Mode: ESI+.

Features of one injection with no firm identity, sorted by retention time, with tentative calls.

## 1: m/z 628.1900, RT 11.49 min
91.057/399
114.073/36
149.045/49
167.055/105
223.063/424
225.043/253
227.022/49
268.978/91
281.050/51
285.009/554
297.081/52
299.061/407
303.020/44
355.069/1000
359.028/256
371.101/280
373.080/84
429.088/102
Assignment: Reads as siloxane background ion.

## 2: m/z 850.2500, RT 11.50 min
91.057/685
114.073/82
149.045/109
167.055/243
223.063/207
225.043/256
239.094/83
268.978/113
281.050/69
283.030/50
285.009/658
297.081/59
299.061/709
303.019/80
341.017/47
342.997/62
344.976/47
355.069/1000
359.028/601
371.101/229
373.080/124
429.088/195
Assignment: Reads as siloxane background ion.

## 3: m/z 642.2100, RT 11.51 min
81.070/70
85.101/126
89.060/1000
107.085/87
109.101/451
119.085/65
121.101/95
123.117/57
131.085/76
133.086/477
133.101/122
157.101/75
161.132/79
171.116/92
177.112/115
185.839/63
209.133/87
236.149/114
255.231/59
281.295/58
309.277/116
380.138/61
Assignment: Small ions: 171.116 C13H15+, 161.132 C12H17+, 157.101 C12H13+, 131.085 C10H11+, 123.117 C9H15+, 119.085 C9H11+, 109.101 C8H13+, 107.085 C8H11+, 89.060 C4H9O2+, 85.101 C6H13+, 81.070 C6H9+. Formula: undetermined. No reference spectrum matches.

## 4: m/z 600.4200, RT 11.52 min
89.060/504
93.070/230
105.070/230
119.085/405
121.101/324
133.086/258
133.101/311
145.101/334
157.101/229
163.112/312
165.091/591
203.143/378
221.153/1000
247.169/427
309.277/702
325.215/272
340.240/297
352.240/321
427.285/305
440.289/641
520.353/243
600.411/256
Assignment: Small ions: 165.091 C10H13O2+, 163.112 C11H15O+, 157.101 C12H13+, 119.085 C9H11+, 105.070 C8H9+, 93.070 C7H9+, 89.060 C4H9O2+. Formula: undetermined. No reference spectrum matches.

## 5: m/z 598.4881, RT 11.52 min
81.070/50 "C6H9+"
83.086/56 "C6H11+"
85.101/168 "C6H13+"
87.044/72 "C4H7O2+"
89.060/1000
95.085/46 "C7H11+"
97.101/75 "C7H13+"
105.070/57 "C8H9+"
107.086/49 "C8H11+"
109.101/49 "C8H13+"
117.091/62 "C6H13O2+"
133.086/660
145.101/54
157.101/52 "C12H13+"
159.117/50 "C12H15+"
177.112/184
299.294/46 "C19H39O2+"
371.229/77
581.462/79 "C31H65O9+ (loss of NH3)"
Assignment: [M+NH4]+ of C31H64O9; a weak lead is CCCCCCCCCCCCCCCOCCOCCOCCOCCOCCOCCOCCOCCO or something close to it.
Ranked candidates for C31H64O9 [M+NH4]+: 0.66 CCCCCCCCCCCCCCCOCCOCCOCCOCCOCCOCCOCCOCCO | 0.34 not listed

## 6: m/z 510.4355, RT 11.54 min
83.086/45 "C6H11+"
85.101/160 "C6H13+"
89.060/1000
97.101/64 "C7H13+"
133.086/579
177.112/180
239.148/33
283.175/184 "C12H27O7+"
299.295/57
493.409/186 "C27H57O7+ (loss of NH3)"
Assignment: [M+NH4]+ of C27H56O7; a weak lead is CCCCCCCCCCCCCCCOCCOCCOCCOCCOCCOCCO or something close to it. Class: Organooxygen compounds.
Ranked candidates for C27H56O7 [M+NH4]+: 0.51 CCCCCCCCCCCCCCCOCCOCCOCCOCCOCCOCCO | 0.49 not listed

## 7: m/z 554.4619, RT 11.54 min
81.070/139 "C6H9+"
85.101/248 "C6H13+"
89.060/1000
91.057/208
97.101/141 "C7H13+"
109.101/74 "C8H13+"
121.101/135
133.086/732
133.101/163
167.055/74 "C5H11O6+"
177.111/254
196.996/82
223.063/76
255.234/110
273.027/160
284.258/74 "C17H34NO2+"
312.289/77
327.201/127 "C14H31O8+"
371.065/179
418.994/496
489.053/167
537.436/168 "C29H61O8+ (loss of NH3)"
Assignment: [M+NH4]+ of C29H60O8; a weak lead is CCCCCCCCCCCCCCCOCCOCCOCCOCCOCCOCCOCCO or something close to it.
Ranked candidates for C29H60O8 [M+NH4]+: 0.42 CCCCCCCCCCCCCCCOCCOCCOCCOCCOCCOCCOCCO | 0.58 not listed

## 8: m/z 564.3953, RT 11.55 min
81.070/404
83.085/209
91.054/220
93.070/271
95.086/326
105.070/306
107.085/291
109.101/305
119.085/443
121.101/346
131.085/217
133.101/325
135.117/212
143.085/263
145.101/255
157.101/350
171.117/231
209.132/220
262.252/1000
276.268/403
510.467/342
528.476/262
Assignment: Small ions: 171.117 C13H15+, 157.101 C12H13+, 143.085 C11H11+, 135.117 C10H15+, 131.085 C10H11+, 119.085 C9H11+, 109.101 C8H13+, 107.085 C8H11+, 105.070 C8H9+, 95.086 C7H11+, 93.070 C7H9+, 91.054 C7H7+, 83.085 C6H11+, 81.070 C6H9+. Formula: undetermined. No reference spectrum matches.

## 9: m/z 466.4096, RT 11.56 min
83.086/37
85.101/178 "C6H13+"
89.060/1000
97.101/46 "C7H13+"
133.086/543
151.096/55 "C6H15O4+"
177.112/131
195.121/41 "C8H19O5+"
239.149/293 "C10H23O6+"
299.293/33
449.383/259 "C25H53O6+ (loss of NH3)"
Assignment: [M+NH4]+ of C25H52O6; a weak lead is CCCCCCCCCCCCCCCOCCOCCOCCOCCOCCO or something close to it. Class: Organooxygen compounds.
Ranked candidates for C25H52O6 [M+NH4]+: 0.54 CCCCCCCCCCCCCCCOCCOCCOCCOCCOCCO | 0.46 not listed

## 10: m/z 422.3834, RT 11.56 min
85.101/164 "C6H13+"
89.060/1000
97.101/41 "C7H13+"
107.070/69 "C4H11O3+"
133.086/443
151.096/64 "C6H15O4+"
177.112/112
195.122/425 "C8H19O5+"
405.357/302 "C23H49O5+ (loss of NH3)"
Assignment: [M+NH4]+ of C23H48O5; a weak lead is 2-[2-[2-(2-pentadecoxyethoxy)ethoxy]ethoxy]ethanol, CCCCCCCCCCCCCCCOCCOCCOCCOCCO or something close to it. Class: Organooxygen compounds.
Ranked candidates for C23H48O5 [M+NH4]+: 0.52 2-[2-[2-(2-pentadecoxyethoxy)ethoxy]ethoxy]ethanol, CCCCCCCCCCCCCCCOCCOCCOCCOCCO | 0.48 not listed

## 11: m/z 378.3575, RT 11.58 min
85.101/199 "C6H13+"
89.060/1000
97.101/33
107.070/62 "C4H11O3+"
133.086/264
151.096/751 "C6H15O4+"
361.331/148 "C21H45O4+ (loss of NH3)"
Assignment: [M+NH4]+ of C21H44O4; a weak lead is 2-[2-(2-pentadecoxyethoxy)ethoxy]ethanol, CCCCCCCCCCCCCCCOCCOCCOCCO or something close to it.
Ranked candidates for C21H44O4 [M+NH4]+: 0.66 2-[2-(2-pentadecoxyethoxy)ethoxy]ethanol, CCCCCCCCCCCCCCCOCCOCCOCCO | 0.34 not listed

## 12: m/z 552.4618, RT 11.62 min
76.039/1000 "C2H6NO2+"
81.070/156 "C6H9+"
83.085/160 "C6H11+"
89.060/90
93.070/79 "C7H9+"
95.085/121 "C7H11+"
97.101/126 "C7H13+"
107.085/112 "C8H11+"
109.101/89 "C8H13+"
121.101/184
123.117/70 "C9H15+"
133.086/76
135.117/182 "C10H15+"
137.132/65 "C10H17+"
145.064/99 "C10H9O+"
149.132/100 "C11H17+"
195.117/65 "C15H15+"
219.211/161 "C16H27+"
237.221/288 "C16H29O+"
239.149/132
312.252/798 "C18H34NO3+"
330.263/155 "C18H36NO4+"
Assignment: [M+H]+ of C33H61NO5; a weak lead is CC(C)CCCCCCCC=CCCC(=O)OC(CCCCCCCCCCC(C)C)CC(=O)NCC(=O)O or something close to it. Class: Carboxylic acids and derivatives.
Ranked candidates for C33H61NO5 [M+H]+: 0.18 CC(C)CCCCCCCC=CCCC(=O)OC(CCCCCCCCCCC(C)C)CC(=O)NCC(=O)O | 0.09 2-[8-[(Z)-pentadec-9-enoyl]oxyhexadecanoylamino]acetic acid, CCCCCC=CCCCCCCCC(=O)OC(CCCCCCCC)CCCCCCC(=O)NCC(=O)O | 0.73 not listed

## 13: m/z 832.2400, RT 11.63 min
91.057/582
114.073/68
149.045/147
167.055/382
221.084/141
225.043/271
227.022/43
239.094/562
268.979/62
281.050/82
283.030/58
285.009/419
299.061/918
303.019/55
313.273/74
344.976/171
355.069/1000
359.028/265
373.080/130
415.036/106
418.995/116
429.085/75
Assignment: Reads as siloxane background ion.

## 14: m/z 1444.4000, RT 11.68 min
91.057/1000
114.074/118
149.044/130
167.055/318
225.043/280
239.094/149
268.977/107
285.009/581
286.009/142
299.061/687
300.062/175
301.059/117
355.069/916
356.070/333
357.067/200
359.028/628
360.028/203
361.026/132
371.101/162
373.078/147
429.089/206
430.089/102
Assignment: Reads as siloxane background ion.

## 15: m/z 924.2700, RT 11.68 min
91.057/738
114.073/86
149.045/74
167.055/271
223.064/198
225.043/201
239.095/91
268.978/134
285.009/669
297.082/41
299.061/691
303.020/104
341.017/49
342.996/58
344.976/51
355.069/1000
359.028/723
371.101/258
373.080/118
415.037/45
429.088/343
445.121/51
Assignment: Reads as siloxane background ion.

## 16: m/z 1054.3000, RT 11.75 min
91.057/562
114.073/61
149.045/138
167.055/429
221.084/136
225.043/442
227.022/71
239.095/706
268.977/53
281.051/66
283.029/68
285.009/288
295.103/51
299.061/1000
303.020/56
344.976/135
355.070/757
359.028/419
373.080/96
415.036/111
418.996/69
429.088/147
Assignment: Reads as siloxane background ion.

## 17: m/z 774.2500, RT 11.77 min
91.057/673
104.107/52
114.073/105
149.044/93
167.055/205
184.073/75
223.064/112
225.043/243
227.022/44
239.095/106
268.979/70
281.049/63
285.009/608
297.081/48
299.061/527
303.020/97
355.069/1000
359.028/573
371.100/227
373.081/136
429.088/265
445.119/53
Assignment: Reads as siloxane background ion.

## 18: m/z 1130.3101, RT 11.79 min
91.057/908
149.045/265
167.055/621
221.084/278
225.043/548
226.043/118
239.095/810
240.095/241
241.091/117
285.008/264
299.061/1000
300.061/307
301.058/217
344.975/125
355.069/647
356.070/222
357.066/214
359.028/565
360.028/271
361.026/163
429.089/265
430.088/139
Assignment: Reads as siloxane background ion.

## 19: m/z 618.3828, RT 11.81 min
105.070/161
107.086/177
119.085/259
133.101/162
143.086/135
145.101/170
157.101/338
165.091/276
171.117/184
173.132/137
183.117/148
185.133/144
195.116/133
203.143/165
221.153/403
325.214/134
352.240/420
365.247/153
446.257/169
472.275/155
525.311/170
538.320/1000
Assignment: Small ions: 173.132 C13H17+, 171.117 C13H15+, 165.091 C10H13O2+, 157.101 C12H13+, 143.086 C11H11+, 119.085 C9H11+, 107.086 C8H11+, 105.070 C8H9+. Formula: undetermined. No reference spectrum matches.

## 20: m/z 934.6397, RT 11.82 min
83.049/200 "C5H7O+"
107.049/228 "C7H7O+ hydroxybenzyl"
149.059/203 "C9H9O2+"
159.080/32
163.112/460 "C11H15O+"
205.122/79 "C13H17O2+"
219.174/454 "C15H23O+ from *Cc1cc(C(C)(C)C)c(O)c(C(C)(C)C)c1"
259.169/51 "C17H23O2+"
267.122/53 "C14H19O5+"
309.131/49
415.174/1000 "C23H27O7+"
471.237/751 "C27H35O7+"
527.299/768 "C31H43O7+"
563.227/264
581.238/242 "C32H37O10+"
583.364/119 "C38H49NO4+•"
619.289/198
637.301/183 "C36H45O10+"
639.423/52 "C39H59O7+"
675.351/186
693.361/81 "C40H53O10+"
731.416/170
Assignment: [M+NH4]+ of C56H84O10, probably CC(C)(C)c1cc(CCC(=O)OCC(CO)(COC(=O)CCc2cc(C(C)(C)C)c(O)c(C(C)(C)C)c2)COC(=O)CCc2cc(C(C)(C)C)c(O)c(C(C)(C)C)c2)cc(C(C)(C)C)c1O.
Ranked candidates for C56H84O10 [M+NH4]+: 0.75 CC(C)(C)c1cc(CCC(=O)OCC(CO)(COC(=O)CCc2cc(C(C)(C)C)c(O)c(C(C)(C)C)c2)COC(=O)CCc2cc(C(C)(C)C)c(O)c(C(C)(C)C)c2)cc(C(C)(C)C)c1O | 0.25 not listed

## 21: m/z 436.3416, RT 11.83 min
83.085/59 "C6H11+"
85.101/259 "C6H13+"
89.060/1000
97.101/76 "C7H13+"
107.070/84 "C4H11O3+"
133.086/390
149.023/473 "C8H5O3+"
151.096/64 "C6H15O4+"
167.034/66 "C8H7O4+"
177.112/76
195.122/324
419.372/349
Assignment: Ion C26H46NO4+, likely [M+NH4]+ of C26H42O4; structure open. A better scan would help confirm this.
Ranked candidates for C26H42O4 [M+NH4]+: 0.07 Dinonyl phthalate, CCCCCCCCCOC(=O)c1ccccc1C(=O)OCCCCCCCCC | 0.03 dinonan-2-yl benzene-1,3-dicarboxylate, CCCCCCCC(C)OC(=O)c1cccc(C(=O)OC(C)CCCCCCC)c1 | 0.90 not listed

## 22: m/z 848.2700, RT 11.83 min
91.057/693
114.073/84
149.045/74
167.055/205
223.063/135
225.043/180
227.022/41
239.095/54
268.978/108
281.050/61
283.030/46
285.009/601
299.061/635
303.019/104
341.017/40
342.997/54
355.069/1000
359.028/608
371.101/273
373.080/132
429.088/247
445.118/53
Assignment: Reads as siloxane background ion.
